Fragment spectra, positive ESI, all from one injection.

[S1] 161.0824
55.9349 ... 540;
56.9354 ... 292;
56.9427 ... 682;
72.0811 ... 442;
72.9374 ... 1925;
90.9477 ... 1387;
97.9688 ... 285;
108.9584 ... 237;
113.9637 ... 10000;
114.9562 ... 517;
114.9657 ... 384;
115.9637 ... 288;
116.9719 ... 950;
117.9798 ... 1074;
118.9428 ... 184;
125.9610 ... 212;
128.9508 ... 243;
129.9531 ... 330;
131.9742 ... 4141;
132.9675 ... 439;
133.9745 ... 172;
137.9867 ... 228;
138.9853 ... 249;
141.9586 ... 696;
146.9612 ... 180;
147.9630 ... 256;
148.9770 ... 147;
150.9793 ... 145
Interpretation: Reads as inorganic or metal-containing ion. Estimated probability 0.80. RT 0.0 min.

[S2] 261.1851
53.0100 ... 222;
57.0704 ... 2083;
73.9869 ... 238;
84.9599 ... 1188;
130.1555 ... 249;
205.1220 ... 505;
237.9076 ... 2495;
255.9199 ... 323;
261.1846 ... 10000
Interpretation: Best ion formula, uncertain: C17H25O2+. A better scan would help confirm this. RT 0.1 min.

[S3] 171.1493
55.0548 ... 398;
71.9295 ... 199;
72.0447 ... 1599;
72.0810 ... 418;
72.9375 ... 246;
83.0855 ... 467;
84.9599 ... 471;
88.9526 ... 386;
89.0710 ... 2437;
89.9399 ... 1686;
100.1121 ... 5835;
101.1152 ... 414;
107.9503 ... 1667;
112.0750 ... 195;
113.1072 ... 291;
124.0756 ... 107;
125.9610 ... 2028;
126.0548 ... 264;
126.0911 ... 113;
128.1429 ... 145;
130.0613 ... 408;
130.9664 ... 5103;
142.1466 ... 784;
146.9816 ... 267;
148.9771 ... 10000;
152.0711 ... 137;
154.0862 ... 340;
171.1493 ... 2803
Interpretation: Likely formula C9H18N2O ([M+H]+, ion C9H19N2O+). Much of the strong signal is not assigned to this ion. RT 0.1 min.

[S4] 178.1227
55.9349 ... 175;
58.0656 ... 2164 [C3H8N+ dimethyliminium];
59.0690 ... 90;
59.0734 ... 230;
88.0216 ... 54;
88.9686 ... 128;
90.9480 ... 61;
91.0543 ... 1061 [C7H7+ (C4H9NO lost)];
92.0576 ... 86;
107.9505 ... 80;
119.0492 ... 4897 [C8H7O+ (piece *CC(=O)c1ccccc1)];
120.0526 ... 392;
125.9610 ... 69;
128.9508 ... 630;
135.9454 ... 255;
146.9613 ... 405;
153.9560 ... 184;
155.9748 ... 292;
158.9615 ... 78;
172.9528 ... 94;
178.1227 ... 10000 [C11H16NO+ (precursor)]
Interpretation: Likely trimethyl(phenacyl)azanium, C[N+](C)(C)CC(=O)c1ccccc1 (C11H16NO, [M]+). A better scan would help confirm this. Estimated probability 0.72. RT 0.1 min.
Possible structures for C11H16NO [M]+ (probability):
0.72 trimethyl(phenacyl)azanium, C[N+](C)(C)CC(=O)c1ccccc1
0.28 something else

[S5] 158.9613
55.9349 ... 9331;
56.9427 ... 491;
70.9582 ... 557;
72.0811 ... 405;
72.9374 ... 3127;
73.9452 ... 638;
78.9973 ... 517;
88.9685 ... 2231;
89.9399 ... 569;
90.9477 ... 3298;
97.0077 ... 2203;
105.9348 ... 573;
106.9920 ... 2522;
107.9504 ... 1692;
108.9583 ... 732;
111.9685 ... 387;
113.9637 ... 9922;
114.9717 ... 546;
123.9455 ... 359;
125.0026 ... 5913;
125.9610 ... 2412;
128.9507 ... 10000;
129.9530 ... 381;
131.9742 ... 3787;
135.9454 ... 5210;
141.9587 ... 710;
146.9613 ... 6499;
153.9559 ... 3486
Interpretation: Reads as inorganic or metal-containing ion. Estimated probability 0.80. RT 0.1 min.

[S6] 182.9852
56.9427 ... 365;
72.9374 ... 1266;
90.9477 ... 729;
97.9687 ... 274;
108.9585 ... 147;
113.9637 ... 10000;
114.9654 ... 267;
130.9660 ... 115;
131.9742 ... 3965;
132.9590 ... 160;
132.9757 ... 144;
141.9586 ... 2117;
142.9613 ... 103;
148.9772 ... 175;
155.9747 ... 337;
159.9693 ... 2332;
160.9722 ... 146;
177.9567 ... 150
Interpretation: Reads as inorganic or metal-containing ion. Estimated probability 0.80. RT 0.1 min.

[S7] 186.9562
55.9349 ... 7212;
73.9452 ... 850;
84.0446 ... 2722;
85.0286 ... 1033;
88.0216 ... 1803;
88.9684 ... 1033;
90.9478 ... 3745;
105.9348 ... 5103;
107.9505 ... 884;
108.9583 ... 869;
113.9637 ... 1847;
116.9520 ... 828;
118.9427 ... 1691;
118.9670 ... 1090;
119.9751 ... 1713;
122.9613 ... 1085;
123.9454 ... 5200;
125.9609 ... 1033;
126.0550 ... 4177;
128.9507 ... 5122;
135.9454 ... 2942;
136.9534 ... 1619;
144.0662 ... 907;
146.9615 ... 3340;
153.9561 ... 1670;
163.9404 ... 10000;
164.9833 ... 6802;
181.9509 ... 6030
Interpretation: Reads as inorganic or metal-containing ion. Estimated probability 0.80. RT 0.1 min.

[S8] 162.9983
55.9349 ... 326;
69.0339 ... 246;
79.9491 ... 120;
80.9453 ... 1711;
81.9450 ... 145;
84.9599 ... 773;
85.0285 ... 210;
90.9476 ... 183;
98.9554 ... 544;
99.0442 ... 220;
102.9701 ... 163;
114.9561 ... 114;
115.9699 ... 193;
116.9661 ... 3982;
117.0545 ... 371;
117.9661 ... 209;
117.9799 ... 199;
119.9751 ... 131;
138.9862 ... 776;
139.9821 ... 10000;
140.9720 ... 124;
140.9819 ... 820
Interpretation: Reads as inorganic or metal-containing ion. Estimated probability 0.80. RT 0.1 min.

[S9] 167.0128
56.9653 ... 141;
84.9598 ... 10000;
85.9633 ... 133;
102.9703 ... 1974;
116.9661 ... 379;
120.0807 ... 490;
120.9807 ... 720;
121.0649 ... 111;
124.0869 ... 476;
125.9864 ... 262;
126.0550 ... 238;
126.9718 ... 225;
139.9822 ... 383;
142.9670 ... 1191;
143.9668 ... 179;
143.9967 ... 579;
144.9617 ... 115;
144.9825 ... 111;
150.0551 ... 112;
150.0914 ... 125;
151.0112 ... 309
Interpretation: Reads as calcium adduct ion (CaC5H7N2O2+). Estimated probability 0.86. RT 0.1 min.

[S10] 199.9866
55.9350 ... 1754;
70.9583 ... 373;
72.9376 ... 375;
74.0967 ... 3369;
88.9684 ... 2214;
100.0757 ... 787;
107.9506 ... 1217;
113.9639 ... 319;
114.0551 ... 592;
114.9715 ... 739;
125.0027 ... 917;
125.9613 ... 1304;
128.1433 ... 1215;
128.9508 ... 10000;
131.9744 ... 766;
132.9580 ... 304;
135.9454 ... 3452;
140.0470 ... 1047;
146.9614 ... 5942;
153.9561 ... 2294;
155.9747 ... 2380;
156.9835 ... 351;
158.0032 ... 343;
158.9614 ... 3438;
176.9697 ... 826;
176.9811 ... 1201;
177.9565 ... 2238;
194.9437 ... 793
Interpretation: Reads as inorganic or metal-containing ion. Estimated probability 0.80. RT 0.1 min.

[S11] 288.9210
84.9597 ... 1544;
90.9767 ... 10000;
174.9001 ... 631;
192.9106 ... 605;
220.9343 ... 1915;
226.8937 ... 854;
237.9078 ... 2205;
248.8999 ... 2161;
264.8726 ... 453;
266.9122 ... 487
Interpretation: Reads as inorganic or metal-containing ion. Estimated probability 0.80. RT 0.1 min.

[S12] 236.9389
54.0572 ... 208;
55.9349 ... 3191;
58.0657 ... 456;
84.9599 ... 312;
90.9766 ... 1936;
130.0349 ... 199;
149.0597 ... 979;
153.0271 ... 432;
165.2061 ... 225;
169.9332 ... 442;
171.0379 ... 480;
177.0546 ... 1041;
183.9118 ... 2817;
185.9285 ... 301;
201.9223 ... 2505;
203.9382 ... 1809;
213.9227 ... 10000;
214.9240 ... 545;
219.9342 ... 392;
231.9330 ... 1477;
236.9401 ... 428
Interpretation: Reads as inorganic or metal-containing ion. Estimated probability 0.80. RT 0.1 min.

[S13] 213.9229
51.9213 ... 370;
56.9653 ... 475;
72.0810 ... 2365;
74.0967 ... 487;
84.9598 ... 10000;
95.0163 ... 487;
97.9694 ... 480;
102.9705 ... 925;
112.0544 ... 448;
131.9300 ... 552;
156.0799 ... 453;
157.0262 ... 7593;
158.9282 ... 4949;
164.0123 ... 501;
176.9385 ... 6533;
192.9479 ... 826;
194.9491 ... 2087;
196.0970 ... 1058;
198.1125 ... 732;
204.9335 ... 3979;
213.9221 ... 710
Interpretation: Reads as inorganic or metal-containing ion. Estimated probability 0.80. RT 0.1 min.

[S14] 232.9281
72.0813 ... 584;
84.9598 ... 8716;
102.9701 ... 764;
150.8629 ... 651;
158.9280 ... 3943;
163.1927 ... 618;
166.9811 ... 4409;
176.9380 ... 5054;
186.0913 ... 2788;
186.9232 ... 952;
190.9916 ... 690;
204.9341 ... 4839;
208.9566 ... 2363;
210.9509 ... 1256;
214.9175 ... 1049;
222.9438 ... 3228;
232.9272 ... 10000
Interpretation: Reads as inorganic or metal-containing ion. Estimated probability 0.80. RT 0.2 min.

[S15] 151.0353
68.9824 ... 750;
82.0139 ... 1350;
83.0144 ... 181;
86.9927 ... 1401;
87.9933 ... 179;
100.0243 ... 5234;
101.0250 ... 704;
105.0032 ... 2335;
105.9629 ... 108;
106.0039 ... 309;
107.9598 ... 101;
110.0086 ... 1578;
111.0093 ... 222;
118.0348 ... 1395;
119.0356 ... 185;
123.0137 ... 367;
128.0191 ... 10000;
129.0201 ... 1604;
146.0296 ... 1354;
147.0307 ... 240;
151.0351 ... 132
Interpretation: Reads as magnesium adduct ion (MgC5H7N2O2+). Estimated probability 0.79. RT 0.2 min.

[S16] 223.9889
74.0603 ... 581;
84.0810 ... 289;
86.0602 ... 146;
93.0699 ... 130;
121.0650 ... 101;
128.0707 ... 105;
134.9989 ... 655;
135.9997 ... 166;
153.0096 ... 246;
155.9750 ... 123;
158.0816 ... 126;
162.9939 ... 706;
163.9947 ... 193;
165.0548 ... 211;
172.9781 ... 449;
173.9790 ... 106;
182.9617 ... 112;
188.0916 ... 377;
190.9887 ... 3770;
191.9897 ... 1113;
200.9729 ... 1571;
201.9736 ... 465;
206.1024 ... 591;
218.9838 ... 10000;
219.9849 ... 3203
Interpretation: Reads as metal adduct ion. Estimated probability 0.58. RT 0.2 min.

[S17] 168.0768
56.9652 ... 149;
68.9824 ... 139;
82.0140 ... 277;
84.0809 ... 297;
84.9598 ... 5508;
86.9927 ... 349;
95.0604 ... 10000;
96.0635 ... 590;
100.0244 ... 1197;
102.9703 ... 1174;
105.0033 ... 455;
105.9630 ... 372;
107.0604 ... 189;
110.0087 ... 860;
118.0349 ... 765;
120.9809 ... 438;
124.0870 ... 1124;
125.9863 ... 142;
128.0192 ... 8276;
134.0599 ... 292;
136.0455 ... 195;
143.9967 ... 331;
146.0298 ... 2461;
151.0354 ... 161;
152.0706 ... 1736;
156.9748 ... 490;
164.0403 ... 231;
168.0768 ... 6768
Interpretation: Likely Spinacine, O=C(O)C1Cc2[nH]cnc2CN1 (C7H9N3O2, [M+H]+). Much of the strong signal is not assigned to this ion. RT 0.2 min.

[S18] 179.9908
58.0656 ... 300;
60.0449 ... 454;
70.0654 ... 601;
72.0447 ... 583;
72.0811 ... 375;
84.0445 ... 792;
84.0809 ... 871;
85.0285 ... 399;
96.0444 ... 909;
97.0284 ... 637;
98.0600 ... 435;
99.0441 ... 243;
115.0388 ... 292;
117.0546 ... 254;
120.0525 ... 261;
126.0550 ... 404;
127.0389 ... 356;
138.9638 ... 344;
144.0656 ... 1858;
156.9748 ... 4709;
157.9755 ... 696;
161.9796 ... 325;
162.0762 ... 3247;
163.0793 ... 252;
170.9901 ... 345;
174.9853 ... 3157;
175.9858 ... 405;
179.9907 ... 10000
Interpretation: Best ion formula, uncertain: C5H3NNaO5+. Possibly formed in the source. Much of the strong signal is not assigned to this ion. RT 0.2 min.

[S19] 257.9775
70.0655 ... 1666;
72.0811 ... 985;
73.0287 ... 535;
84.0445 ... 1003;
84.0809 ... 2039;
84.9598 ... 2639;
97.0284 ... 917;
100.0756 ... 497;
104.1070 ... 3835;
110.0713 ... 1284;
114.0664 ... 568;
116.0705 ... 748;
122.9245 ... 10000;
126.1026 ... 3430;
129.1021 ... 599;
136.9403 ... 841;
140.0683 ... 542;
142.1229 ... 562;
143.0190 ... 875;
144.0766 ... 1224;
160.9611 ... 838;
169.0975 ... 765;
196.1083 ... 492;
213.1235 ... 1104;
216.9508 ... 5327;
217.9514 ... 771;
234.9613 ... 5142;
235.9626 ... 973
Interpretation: Reads as inorganic or metal-containing ion. A better scan would help confirm this. Estimated probability 0.74. RT 0.3 min.

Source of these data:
Source: Mus musculus
Instrument: Q Exactive
Study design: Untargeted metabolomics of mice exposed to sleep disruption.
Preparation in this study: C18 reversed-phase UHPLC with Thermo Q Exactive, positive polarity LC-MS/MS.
Strain: C57BL/6N
Method: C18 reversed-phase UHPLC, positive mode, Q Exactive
Treatment: sleep disruption (group not specified)
Data set: ONR MouseStudy
Tags: Sleep disruption
